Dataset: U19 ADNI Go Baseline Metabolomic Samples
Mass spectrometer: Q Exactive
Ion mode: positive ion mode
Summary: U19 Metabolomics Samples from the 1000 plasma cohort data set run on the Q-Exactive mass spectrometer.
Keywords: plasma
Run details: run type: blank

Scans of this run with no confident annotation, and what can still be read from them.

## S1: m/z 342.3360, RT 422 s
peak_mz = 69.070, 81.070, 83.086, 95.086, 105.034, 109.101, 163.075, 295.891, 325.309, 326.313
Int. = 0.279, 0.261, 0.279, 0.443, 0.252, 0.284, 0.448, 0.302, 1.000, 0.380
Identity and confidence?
The ion is C21H44NO2+.

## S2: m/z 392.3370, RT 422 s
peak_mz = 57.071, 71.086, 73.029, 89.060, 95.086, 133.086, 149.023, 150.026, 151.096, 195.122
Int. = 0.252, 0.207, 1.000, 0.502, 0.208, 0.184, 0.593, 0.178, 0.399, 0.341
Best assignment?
Likely formula C21H42O5 ([M+NH4]+, ion C21H46NO5+). (p = 0.74).
Fragment ions: 195.122 C8H19O5+; 151.096 C6H15O4+; 95.086 C7H11+; 73.029 C3H5O2+; 71.086 C5H11+; 57.071 C4H9+
Structure candidates for C21H42O5 [M+NH4]+, most likely first: CCCCCCCCCCCCCCOCCOCCOCCOC=O (in silico) (19%); other (81%)

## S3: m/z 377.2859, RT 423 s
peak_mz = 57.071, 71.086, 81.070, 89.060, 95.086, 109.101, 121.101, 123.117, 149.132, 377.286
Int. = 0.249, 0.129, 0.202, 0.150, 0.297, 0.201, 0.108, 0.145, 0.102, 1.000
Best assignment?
Low-mass fragments fit 149.132 C11H17+, 109.101 C8H13+, 95.086 C7H11+, 89.060 C4H9O2+, 81.070 C6H9+, 71.086 C5H11+. Commonly read as 89.060 (polyethylene glycol unit), though other structures fit. No confident formula. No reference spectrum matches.

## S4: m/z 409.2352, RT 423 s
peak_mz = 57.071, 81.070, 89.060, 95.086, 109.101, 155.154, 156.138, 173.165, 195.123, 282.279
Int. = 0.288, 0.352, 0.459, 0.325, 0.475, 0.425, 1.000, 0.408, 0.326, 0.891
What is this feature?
Low-mass fragments fit 173.165 C9H21N2O+, 156.138 C9H18NO+, 155.154 C9H19N2+, 109.101 C8H13+, 95.086 C7H11+, 89.060 C4H9O2+, 81.070 C6H9+. Commonly read as 89.060 (polyethylene glycol unit), though other structures fit. No confident formula. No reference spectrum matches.

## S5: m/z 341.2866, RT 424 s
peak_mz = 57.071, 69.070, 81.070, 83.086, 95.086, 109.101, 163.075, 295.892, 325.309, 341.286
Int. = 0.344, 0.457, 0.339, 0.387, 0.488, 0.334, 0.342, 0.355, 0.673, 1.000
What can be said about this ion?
Low-mass fragments fit 109.101 C8H13+, 95.086 C7H11+, 83.086 C6H11+, 81.070 C6H9+. No confident formula. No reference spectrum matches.

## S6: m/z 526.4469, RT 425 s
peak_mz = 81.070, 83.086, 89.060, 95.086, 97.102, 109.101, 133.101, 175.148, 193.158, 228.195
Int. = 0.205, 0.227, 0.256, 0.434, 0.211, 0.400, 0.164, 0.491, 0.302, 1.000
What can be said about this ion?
Low-mass fragments fit 133.101 C10H13+, 109.101 C8H13+, 97.102 C7H13+, 95.086 C7H11+, 89.060 C4H9O2+, 83.086 C6H11+, 81.070 C6H9+. Commonly read as 89.060 (polyethylene glycol unit), though other structures fit. No confident formula. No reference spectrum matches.

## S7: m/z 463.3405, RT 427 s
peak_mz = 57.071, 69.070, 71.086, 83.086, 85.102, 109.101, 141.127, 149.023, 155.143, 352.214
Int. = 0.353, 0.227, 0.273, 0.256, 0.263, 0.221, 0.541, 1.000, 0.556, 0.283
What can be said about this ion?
Best ion formula, uncertain: C28H47O5+. (p = 0.83).
Fragment ions: 155.143 C10H19O+; 149.023 C8H5O3+; 141.127 C9H17O+; 109.101 C8H13+; 85.102 C6H13+; 83.086 C6H11+; 71.086 C5H11+; 69.070 C5H9+; 57.071 C4H9+

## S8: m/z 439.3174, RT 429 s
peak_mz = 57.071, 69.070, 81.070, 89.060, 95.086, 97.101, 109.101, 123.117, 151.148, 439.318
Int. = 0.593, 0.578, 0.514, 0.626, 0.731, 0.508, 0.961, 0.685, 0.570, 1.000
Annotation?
Low-mass fragments fit 151.148 C11H19+, 109.101 C8H13+, 97.101 C7H13+, 95.086 C7H11+, 89.060 C4H9O2+, 81.070 C6H9+, 69.070 C5H9+. Commonly read as 89.060 (polyethylene glycol unit), though other structures fit. Candidate ion formulas, none certain: C22H48O6P+ (score 0.39, explains 83%). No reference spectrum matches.

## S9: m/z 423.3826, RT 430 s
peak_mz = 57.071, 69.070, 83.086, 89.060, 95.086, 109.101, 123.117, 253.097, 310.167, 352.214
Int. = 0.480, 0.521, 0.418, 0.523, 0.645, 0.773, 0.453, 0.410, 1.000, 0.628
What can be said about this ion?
Likely formula C27H50O3 ([M+H]+, ion C27H51O3+). (p = 0.84).
Fragment ions: 109.101 C8H13+; 95.086 C7H11+; 83.086 C6H11+; 69.070 C5H9+; 57.071 C4H9+

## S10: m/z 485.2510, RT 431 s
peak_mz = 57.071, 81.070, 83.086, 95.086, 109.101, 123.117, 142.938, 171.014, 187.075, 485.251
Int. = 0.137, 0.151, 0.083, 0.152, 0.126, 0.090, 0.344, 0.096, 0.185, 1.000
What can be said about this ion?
Low-mass fragments fit 109.101 C8H13+, 95.086 C7H11+, 83.086 C6H11+. No confident formula. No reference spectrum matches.

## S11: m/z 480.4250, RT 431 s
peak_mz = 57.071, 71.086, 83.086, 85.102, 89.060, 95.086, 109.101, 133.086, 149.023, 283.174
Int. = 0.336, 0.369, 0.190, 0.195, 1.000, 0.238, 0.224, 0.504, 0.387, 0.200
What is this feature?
Tentatively 2-[2-[2-[2-(2-hexadecoxyethoxy)ethoxy]ethoxy]ethoxy]ethanol, CCCCCCCCCCCCCCCCOCCOCCOCCOCCOCCO or a related isomer (C26H54O6, [M+NH4]+). (p = 0.52).
Fragment ions: 109.101 C8H13+; 95.086 C7H11+; 85.102 C6H13+; 83.086 C6H11+; 71.086 C5H11+; 57.071 C4H9+
Structure candidates for C26H54O6 [M+NH4]+, most likely first: 2-[2-[2-[2-(2-hexadecoxyethoxy)ethoxy]ethoxy]ethoxy]ethanol, CCCCCCCCCCCCCCCCOCCOCCOCCOCCOCCO (43%); other (57%)

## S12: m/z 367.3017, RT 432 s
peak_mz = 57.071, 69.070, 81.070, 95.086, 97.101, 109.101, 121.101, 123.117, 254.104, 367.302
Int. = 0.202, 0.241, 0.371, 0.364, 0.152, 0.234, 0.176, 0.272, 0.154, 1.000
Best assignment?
Low-mass fragments fit 109.101 C8H13+, 97.101 C7H13+, 95.086 C7H11+, 81.070 C6H9+. No confident formula. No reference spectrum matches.

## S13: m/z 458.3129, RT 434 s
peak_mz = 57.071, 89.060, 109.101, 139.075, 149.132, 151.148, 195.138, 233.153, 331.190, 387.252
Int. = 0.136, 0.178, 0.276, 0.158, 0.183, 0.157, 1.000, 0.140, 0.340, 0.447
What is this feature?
Low-mass fragments fit 151.148 C11H19+, 149.132 C11H17+, 109.101 C8H13+, 89.060 C4H9O2+. Commonly read as 89.060 (polyethylene glycol unit), though other structures fit. No confident formula. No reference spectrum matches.

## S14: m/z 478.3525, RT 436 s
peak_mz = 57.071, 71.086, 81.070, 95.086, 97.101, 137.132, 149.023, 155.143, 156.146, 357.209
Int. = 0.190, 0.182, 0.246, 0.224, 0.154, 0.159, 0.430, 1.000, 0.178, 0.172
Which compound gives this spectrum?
Low-mass fragments fit 155.143 C10H19O+, 149.023 C8H5O3+, 137.132 C10H17+, 97.101 C7H13+, 95.086 C7H11+, 81.070 C6H9+, 71.086 C5H11+. Commonly read as 149.023 (phthalate), though other structures fit. No confident formula. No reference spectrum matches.

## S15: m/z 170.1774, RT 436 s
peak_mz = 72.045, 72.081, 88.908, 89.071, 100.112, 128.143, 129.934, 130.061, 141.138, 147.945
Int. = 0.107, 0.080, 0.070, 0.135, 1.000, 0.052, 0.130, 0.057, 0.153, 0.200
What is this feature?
Low-mass fragments fit 141.138 C8H17N2+, 128.143 C8H18N+, 100.112 C6H14N+. No confident formula. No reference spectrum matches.

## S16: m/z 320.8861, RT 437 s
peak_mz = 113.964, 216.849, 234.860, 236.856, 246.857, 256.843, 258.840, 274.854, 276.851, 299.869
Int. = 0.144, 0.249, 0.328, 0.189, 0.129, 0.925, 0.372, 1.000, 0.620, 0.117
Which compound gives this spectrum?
Reads as inorganic or metal-containing ion. (p = 0.80)

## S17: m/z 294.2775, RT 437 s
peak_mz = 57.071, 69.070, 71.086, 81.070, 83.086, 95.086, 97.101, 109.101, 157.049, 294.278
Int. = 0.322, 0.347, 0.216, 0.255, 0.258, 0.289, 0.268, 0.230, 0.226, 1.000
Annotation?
Low-mass fragments fit 109.101 C8H13+, 97.101 C7H13+, 95.086 C7H11+, 83.086 C6H11+, 81.070 C6H9+. No confident formula. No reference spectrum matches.

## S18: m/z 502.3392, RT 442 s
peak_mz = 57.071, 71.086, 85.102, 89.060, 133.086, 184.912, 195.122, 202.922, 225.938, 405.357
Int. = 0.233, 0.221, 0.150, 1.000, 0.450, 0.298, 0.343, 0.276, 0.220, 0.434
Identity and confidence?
Tentatively CCCCCCCCCCCCCCCOCCOCCOCCOCCOS(=O)(=O)O or a related isomer (C23H48O8S, [M+NH4]+). (p = 0.63).
Fragment ions: 405.357 C23H49O5+; 195.122 C8H19O5+; 133.086 C6H13O3+; 89.060 C4H9O2+; 85.102 C6H13+; 71.086 C5H11+; 57.071 C4H9+
Structure candidates for C23H48O8S [M+NH4]+, most likely first: CCCCCCCCCCCCCCCOCCOCCOCCOCCOS(=O)(=O)O (63%); other (37%)

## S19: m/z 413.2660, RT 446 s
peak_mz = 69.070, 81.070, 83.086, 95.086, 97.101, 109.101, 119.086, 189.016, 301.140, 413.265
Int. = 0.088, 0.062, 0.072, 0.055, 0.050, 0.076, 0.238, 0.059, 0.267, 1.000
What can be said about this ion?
Best ion formula, uncertain: C24H38NaO4+. (p = 0.76).
Fragment ions: 413.265 C24H38NaO4+ (precursor); 301.140 C16H22NaO4+; 189.016 C8H6NaO4+; 119.086 C9H11+; 109.101 C8H13+; 97.101 C7H13+; 95.086 C7H11+; 83.086 C6H11+; 81.070 C6H9+; 69.070 C5H9+

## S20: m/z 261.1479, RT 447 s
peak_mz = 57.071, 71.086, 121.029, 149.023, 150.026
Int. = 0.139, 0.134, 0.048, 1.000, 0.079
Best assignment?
[M+H-H2O]+ of C16H22O4; best candidate, uncertain: MEHP, CCCCC(CC)COC(=O)c1ccccc1C(=O)O. Class: Benzene and substituted derivatives. (p = 0.65).
Fragment ions: 149.023 C8H5O3+; 121.029 C7H5O2+; 71.086 C5H11+; 57.071 C4H9+
Structure candidates for C16H22O4 [M+H-H2O]+, most likely first: MEHP, CCCCC(CC)COC(=O)c1ccccc1C(=O)O (65%); Octyl hydrogen phthalate, CCCCCCCCOC(=O)c1ccccc1C(=O)O (9%); other (26%)

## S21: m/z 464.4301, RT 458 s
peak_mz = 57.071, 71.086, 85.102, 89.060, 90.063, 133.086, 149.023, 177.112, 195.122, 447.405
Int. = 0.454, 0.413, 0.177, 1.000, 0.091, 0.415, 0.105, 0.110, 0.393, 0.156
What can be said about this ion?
Tentatively 2-[2-[2-(2-octadecoxyethoxy)ethoxy]ethoxy]ethanol, CCCCCCCCCCCCCCCCCCOCCOCCOCCOCCO or a related isomer (C26H54O5, [M+NH4]+). Class: Organooxygen compounds. (p = 0.52).
Fragment ions: 447.405 C26H55O5+; 195.122 C8H19O5+; 85.102 C6H13+; 71.086 C5H11+; 57.071 C4H9+
Structure candidates for C26H54O5 [M+NH4]+, most likely first: 2-[2-[2-(2-octadecoxyethoxy)ethoxy]ethoxy]ethanol, CCCCCCCCCCCCCCCCCCOCCOCCOCCOCCO (42%); other (58%)

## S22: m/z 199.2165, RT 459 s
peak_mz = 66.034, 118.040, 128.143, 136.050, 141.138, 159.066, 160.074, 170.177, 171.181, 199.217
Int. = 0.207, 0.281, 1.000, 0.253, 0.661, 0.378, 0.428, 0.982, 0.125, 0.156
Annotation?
Best ion formula, uncertain: C12H27N2+. This scan alone may not settle the call. (p = 0.78).
Fragment ions: 199.217 C12H27N2+ (precursor); 141.138 C8H17N2+; 128.143 C8H18N+

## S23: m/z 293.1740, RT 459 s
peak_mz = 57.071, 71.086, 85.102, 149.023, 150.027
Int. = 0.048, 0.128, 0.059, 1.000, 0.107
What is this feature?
Tentatively 2-nonoxycarbonylbenzoic acid, CCCCCCCCCOC(=O)c1ccccc1C(=O)O or a related isomer (C17H24O4, [M+H]+). Class: Benzene and substituted derivatives. (p = 0.52).
Fragment ions: 149.023 C8H5O3+; 85.102 C6H13+; 71.086 C5H11+; 57.071 C4H9+
Structure candidates for C17H24O4 [M+H]+, most likely first: monoisononyl phthalate, CC(C)CCCCCCOC(=O)c1ccccc1C(=O)O (18%); 2-nonoxycarbonylbenzoic acid, CCCCCCCCCOC(=O)c1ccccc1C(=O)O (17%); other (65%)

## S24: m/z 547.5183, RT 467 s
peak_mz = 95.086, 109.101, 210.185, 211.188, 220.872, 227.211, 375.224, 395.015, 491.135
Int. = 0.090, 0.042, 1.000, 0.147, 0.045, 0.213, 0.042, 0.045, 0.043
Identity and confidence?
Low-mass fragments fit 95.086 C7H11+. Candidate ion formulas, none certain: C35H67N2O2+ (score 0.49, explains 36%). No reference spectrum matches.

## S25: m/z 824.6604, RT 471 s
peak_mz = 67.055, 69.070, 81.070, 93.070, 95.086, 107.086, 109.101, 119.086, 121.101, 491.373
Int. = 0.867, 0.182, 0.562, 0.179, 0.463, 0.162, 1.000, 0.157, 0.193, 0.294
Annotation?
Low-mass fragments fit 119.086 C9H11+, 109.101 C8H13+, 107.086 C8H11+, 95.086 C7H11+, 93.070 C7H9+, 81.070 C6H9+. No confident formula. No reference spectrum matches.

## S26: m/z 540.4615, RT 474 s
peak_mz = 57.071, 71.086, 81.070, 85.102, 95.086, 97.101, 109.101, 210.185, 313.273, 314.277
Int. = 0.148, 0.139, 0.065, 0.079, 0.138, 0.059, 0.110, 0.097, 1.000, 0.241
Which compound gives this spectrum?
Best ion formula, uncertain: C32H62NO5+.

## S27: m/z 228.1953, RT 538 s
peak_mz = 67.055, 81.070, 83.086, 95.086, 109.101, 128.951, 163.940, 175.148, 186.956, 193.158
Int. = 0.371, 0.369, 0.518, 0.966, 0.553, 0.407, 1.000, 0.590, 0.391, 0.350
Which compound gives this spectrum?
The ion is C13H26NO2+. (p = 1.00).
Fragment ions: 193.158 C13H21O+; 175.148 C13H19+; 109.101 C8H13+; 95.086 C7H11+; 83.086 C6H11+; 81.070 C6H9+; 67.055 C5H7+

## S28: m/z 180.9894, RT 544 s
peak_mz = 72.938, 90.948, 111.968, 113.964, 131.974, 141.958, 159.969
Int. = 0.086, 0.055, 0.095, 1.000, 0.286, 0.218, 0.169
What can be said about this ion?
Reads as inorganic or metal-containing ion. (p = 0.80)
